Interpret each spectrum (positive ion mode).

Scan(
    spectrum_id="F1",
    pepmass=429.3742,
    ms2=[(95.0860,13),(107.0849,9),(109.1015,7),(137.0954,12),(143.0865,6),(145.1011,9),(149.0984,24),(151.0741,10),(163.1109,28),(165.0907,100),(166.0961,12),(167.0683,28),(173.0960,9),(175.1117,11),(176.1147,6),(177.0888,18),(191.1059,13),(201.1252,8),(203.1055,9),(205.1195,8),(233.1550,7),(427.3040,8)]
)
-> Composition C29H49O2+; not identified further. This scan alone may not settle the call. RT = 600 s

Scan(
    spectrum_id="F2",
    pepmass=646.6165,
    ms2=[(60.0411,4),(250.2540,11,"C17H32N+"),(252.2697,7,"C17H34N+"),(262.2532,100,"C18H32N+"),(263.2559,22),(264.2654,28),(265.2804,6),(266.0491,5),(280.2680,15),(610.5851,5),(628.6126,13),(643.4960,4),(643.5308,4),(644.5313,6)]
)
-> Tentative composition C42H80NO3+. This spectrum alone may not be enough to confirm it. Confidence 0.65. RT = 604 s

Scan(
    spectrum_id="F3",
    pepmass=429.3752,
    ms2=[(109.1006,6,"C8H13+"),(135.0796,5),(137.0969,7,"C9H13O+"),(149.0962,16,"C10H13O+"),(151.0747,6,"C9H11O2+"),(159.1166,3),(163.1113,17,"C11H15O+"),(165.0906,100,"C10H13O2+"),(166.0943,12),(167.0697,6),(173.0965,3),(175.1128,4),(177.0905,18,"C11H13O2+"),(177.1261,3),(191.1065,13,"C12H15O2+"),(201.1251,3),(203.1047,5),(205.1216,12),(206.1254,3),(219.1368,8),(233.1524,6),(429.3708,4,"C29H49O2+ (precursor)")]
)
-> Composition C29H49O2+; not identified further. Class: Prenol lipids. This scan alone may not settle the call. Confidence 0.94. RT = 606 s.
Possible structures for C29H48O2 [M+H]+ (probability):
  C=C(C)CCCC(C)CCCC(C)CCCC1(C)CCc2c(C)c(O)c(C)c(C)c2O1, p=0.30
  C=C(C)C(CCC(C)CCCC(C)C)CCC1(C)CCc2c(C)c(O)c(C)c(C)c2O1, p=0.03
  none of these, p=0.67

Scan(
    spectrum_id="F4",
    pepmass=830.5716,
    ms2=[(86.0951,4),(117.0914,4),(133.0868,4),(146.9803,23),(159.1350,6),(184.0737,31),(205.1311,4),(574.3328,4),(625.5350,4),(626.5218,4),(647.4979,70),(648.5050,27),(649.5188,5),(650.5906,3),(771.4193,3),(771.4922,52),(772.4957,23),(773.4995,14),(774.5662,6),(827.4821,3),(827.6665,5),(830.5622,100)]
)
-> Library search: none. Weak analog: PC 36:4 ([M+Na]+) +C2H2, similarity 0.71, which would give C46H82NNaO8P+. No confident formula. Low-mass fragments fit 133.0868 C6H13O3+, 117.0914 C6H13O2+. RT = 624 s

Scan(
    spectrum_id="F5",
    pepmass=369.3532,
    ms2=[(67.0549,15,"C5H7+"),(69.0706,10,"C5H9+"),(81.0703,40,"C6H9+"),(83.0854,20,"C6H11+"),(91.0535,20,"C7H7+"),(93.0700,30,"C7H9+"),(95.0858,45,"C7H11+"),(105.0696,61,"C8H9+"),(107.0858,39,"C8H11+"),(109.1012,54,"C8H13+"),(119.0851,41,"C9H11+"),(121.1016,17,"C9H13+"),(123.1165,22,"C9H15+"),(133.1000,40),(135.1168,44,"C10H15+"),(145.1015,16,"C11H13+"),(147.1162,100,"C11H15+"),(149.1318,23),(159.1163,17,"C12H15+"),(161.1319,65,"C12H17+"),(175.1482,19,"C13H19+"),(369.3497,11,"C27H45+ (precursor)")]
)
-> Tentatively 5beta-cholestane-3alpha,7alpha-diol, CC(C)CCCC(C)C1CCC2C3C(O)CC4CC(O)CCC4(C)C3CCC12C or a related isomer (C27H48O2, [M+H-2H2O]+). Class: Steroids and steroid derivatives. Confidence 0.51. RT = 629 s.
Possible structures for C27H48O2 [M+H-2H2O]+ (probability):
  5-beta-cholestan-3-beta,6-beta-diol, CC(C)CCCC(C)C1CCC2C3CC(O)C4CC(O)CCC4(C)C3CCC12C, p=0.13
  CC(C)CCCC(C)C1CCC2C3CCC4CC(O)CC(O)C4(C)C3CCC12C, p=0.06
  5beta-cholestane-3alpha,7alpha-diol, CC(C)CCCC(C)C1CCC2C3C(O)CC4CC(O)CCC4(C)C3CCC12C, p=0.05
  5alpha-Hydroxycholesterol, CC(C)CCCC(C)C1CCC2C3CCC4(O)CC(O)CCC4(C)C3CCC12C, p=0.05
  none of these, p=0.71

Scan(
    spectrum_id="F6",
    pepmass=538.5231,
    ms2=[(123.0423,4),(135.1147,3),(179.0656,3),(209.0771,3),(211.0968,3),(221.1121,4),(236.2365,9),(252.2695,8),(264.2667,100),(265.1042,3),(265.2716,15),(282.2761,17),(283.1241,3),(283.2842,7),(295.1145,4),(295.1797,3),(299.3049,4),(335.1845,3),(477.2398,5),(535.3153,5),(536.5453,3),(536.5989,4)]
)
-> Composition C34H68NO3+; not identified further. This scan alone may not settle the call. RT = 648 s

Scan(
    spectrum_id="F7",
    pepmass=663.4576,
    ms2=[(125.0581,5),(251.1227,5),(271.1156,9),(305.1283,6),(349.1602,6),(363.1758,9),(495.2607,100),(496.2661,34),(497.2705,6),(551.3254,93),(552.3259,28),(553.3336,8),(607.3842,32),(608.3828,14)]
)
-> Tentative composition C42H64O4P+. This scan alone may not settle the call. Some main peaks are unassigned, so the spectrum may be mixed. RT = 673 s

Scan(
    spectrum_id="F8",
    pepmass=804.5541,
    ms2=[(146.9777,6),(184.0726,100),(263.0921,4,"C14H15O5+"),(273.0977,4),(621.4780,31,"C40H63NO4+•"),(622.4866,20,"C40H64NO4+"),(623.4844,5),(664.2972,4),(664.3265,6),(665.3297,4),(665.5178,7,"C43H69O5+"),(685.4271,10),(686.4346,10,"C40H63O7P+•"),(745.4686,29),(746.4719,22),(765.3923,5),(767.3586,4),(801.3939,5),(802.6482,4),(804.5453,48)]
)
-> C46H79NO8P+; most likely C46H78NO8P as [M+H]+. No structure assigned. Class: Glycerophospholipids. Confidence 0.74. RT = 676 s

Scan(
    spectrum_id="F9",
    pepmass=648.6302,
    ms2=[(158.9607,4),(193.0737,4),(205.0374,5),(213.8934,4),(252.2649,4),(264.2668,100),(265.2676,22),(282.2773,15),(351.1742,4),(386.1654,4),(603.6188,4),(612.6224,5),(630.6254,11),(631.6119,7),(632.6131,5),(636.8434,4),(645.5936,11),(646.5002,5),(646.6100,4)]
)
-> Composition C42H82NO3+; not identified further. This scan alone may not settle the call. RT = 698 s

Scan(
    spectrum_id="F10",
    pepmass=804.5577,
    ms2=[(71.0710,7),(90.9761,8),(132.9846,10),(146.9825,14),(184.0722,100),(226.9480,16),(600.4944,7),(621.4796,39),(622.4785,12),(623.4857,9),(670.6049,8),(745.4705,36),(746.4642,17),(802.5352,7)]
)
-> Composition C46H79NO8P+; not identified further. RT = 705 s

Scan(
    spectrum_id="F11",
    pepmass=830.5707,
    ms2=[(146.9816,11,"C2H5NaO4P+"),(165.1101,5),(253.1436,4,"C14H21O4+"),(625.5177,9),(645.4778,6),(647.4932,48),(648.5020,20),(761.3490,6),(771.4940,39,"C43H73NaO8P+"),(772.4844,36),(773.4910,8),(776.6072,4),(828.5463,6),(830.5593,100,"C46H82NNaO8P+ (precursor)")]
)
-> Likely the lipid PC O-38:6;O (C46H82NO8P, [M+Na]+). Confidence 0.88. RT = 720 s

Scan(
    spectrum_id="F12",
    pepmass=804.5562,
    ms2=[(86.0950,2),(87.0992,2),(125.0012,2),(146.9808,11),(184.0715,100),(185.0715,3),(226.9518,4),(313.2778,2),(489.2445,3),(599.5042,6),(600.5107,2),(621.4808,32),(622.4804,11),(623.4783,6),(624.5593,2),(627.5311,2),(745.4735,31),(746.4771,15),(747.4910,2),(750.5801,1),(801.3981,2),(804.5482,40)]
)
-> Tentative composition C46H79NO8P+. This scan alone may not settle the call. RT = 723 s

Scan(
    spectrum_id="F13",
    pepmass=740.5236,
    ms2=[(85.1014,5,"C6H13+"),(113.0569,5),(120.9655,8),(146.9796,6),(164.0067,50),(184.0729,26),(216.9181,8),(226.9549,5),(240.2403,5),(265.2484,12),(295.1461,6,"C16H24O3P+"),(559.5618,5),(577.5124,22),(578.5061,6),(599.5000,26),(600.5035,20),(601.4955,7,"C35H70O5P+"),(603.5279,100),(604.5275,20),(605.5357,5),(697.4701,20,"C38H68NO8P+•"),(698.4714,11)]
)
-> Tentative composition C41H75NO8P+. This scan alone may not settle the call. Confidence 0.73. RT = 725 s

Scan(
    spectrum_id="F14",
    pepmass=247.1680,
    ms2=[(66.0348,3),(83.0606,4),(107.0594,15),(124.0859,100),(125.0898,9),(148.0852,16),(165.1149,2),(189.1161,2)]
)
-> Tentative composition C12H19N6+. This scan alone may not settle the call. RT = 727 s

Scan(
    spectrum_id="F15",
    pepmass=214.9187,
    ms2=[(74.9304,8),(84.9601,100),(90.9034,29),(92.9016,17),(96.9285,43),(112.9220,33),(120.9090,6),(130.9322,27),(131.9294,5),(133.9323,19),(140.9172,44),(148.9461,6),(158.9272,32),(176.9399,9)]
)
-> Likely inorganic or metal-containing ion. Confidence 0.80. RT = 734 s

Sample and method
Source: Homo sapiens
Instrument: maXis
Material: blood serum
Clinical group: inflammatory bowel disease
Title: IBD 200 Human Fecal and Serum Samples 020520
Keywords: human, fecal, IBD
